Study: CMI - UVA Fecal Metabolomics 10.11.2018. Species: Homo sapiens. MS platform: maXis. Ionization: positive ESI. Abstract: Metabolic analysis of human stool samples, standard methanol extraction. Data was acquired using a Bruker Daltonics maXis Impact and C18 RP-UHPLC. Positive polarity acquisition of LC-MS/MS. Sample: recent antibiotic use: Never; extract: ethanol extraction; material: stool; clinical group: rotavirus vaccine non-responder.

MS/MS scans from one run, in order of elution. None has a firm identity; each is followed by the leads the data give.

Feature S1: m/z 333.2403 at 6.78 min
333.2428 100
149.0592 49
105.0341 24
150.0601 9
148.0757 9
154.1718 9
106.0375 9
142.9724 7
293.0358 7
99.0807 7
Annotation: Best ion formula, uncertain: C19H34NaO3+. Another ion of the same compound would help confirm this.

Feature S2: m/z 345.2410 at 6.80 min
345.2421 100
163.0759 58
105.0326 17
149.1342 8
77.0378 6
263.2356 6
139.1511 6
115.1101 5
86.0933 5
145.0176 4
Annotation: Best ion formula, uncertain: C20H34NaO3+. (p = 0.51).
Annotated peaks: m/z 77.0378 C6H5+; m/z 163.0759 C10H11O2+; m/z 263.2356 C16H32NaO+; m/z 345.2421 C20H34NaO3+ precursor

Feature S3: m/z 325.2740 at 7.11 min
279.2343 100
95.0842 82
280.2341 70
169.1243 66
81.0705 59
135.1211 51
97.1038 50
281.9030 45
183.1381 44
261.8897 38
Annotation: Best ion formula, uncertain: C20H37O3+. This scan alone may not settle the call.

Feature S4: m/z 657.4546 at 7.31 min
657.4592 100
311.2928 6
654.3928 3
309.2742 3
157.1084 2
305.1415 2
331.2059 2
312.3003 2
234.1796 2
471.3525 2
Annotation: By mass alone: 157.1084 C6H13N4O+.

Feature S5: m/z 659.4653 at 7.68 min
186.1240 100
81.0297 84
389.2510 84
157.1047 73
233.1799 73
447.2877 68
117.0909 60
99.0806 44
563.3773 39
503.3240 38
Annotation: No confident match or formula.

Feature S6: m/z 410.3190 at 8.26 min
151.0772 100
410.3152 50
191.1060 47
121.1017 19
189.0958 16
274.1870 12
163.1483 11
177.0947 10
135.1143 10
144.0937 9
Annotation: By mass alone: 163.1483 C12H19+, 121.1017 C9H13+.

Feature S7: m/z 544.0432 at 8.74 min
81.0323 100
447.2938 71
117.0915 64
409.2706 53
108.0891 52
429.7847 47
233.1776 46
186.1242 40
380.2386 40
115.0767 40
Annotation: By mass alone: 117.0915 C6H13O2+.

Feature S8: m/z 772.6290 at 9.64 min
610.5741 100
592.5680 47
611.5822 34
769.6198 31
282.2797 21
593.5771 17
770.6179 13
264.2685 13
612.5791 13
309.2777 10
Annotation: Neutral losses: C6H10O5 to 610.5741.
